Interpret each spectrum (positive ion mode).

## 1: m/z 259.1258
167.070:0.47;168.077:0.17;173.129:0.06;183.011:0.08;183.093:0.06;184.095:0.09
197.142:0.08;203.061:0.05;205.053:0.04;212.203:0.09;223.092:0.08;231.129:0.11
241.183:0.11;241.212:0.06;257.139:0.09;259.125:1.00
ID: Neutral losses: CO to 231.129, C4H8 to 203.061, C2H5NO2 to 184.095. No confident formula. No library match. Retention time: 5.5 min.

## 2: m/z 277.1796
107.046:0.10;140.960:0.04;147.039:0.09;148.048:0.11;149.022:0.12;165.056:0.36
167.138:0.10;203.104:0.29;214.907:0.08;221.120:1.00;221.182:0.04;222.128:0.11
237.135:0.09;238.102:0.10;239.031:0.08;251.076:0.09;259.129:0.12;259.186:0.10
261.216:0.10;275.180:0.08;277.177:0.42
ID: Best ion formula, uncertain: C17H25O3+. A better scan would help confirm this. Retention time: 5.6 min.
Peak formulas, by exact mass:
- 149.022 C8H5O3+
- 165.056 C9H9O3+
- 221.120 C13H17O3+ (loss of C4H8)
- 277.177 precursor

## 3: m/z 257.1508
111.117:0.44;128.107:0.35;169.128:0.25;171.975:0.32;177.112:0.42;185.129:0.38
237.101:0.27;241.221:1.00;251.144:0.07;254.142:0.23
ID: Best ion formula, uncertain: C15H22NaO2+. This ion alone may not settle the call. Some main peaks are unassigned, so the spectrum may be mixed. Retention time: 5.9 min.

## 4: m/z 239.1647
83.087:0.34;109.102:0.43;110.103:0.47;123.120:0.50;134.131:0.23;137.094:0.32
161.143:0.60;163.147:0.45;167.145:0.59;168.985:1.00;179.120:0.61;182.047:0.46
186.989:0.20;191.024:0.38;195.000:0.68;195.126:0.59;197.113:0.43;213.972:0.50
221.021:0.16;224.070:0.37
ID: Low-mass fragments fit 167.145 C11H19O+, 109.102 C8H13+, 83.087 C6H11+. No confident formula. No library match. Retention time: 5.8 min.

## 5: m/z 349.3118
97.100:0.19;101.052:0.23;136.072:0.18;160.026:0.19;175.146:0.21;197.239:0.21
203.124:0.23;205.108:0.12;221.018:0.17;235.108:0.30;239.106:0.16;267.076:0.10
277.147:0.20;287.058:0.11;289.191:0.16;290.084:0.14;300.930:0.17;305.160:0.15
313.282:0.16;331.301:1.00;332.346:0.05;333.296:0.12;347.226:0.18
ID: Neutral losses: H2O to 331.301. Low-mass fragments fit 97.100 C7H13+. No confident formula. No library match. Retention time: 5.7 min.

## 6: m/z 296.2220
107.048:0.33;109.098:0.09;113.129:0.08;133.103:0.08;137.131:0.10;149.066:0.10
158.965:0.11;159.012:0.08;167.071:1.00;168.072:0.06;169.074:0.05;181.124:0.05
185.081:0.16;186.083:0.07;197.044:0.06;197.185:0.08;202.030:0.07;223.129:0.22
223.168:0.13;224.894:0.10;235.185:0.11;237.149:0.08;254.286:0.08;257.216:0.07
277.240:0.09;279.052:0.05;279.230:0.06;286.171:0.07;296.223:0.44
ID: Best ion formula, uncertain: C17H30NO3+. Retention time: 5.5 min.
Peak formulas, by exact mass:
- 107.048 C7H7O+
- 133.103 C10H13+
- 137.131 C10H17+
- 167.071 C9H11O3+
- 181.124 C11H17O2+
- 223.168 C14H23O2+ (loss of C3H7NO)
- 237.149 C14H21O3+ (loss of C3H9N)
- 296.223 precursor

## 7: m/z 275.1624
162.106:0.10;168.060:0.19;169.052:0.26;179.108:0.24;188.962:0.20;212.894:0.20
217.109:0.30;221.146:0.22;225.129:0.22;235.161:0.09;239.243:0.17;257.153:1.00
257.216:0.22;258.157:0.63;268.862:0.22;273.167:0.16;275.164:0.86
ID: Neutral losses: H2O to 257.153. Candidate ion formulas, none certain: C12H23N2O5+, score 0.10. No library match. Retention time: 5.9 min.

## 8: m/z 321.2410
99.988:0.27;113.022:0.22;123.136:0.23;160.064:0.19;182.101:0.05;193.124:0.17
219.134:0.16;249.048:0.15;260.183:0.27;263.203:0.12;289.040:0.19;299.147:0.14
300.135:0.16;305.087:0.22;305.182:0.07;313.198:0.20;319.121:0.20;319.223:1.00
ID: Best ion formula, uncertain: C18H34NaO3+. This ion alone may not settle the call. Retention time: 5.6 min.

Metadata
Mass spectrometer: maXis
Run details: method: C18 reverse phase, ESI positive, maXis; run type: blank
Data set: Shiseido skin samples
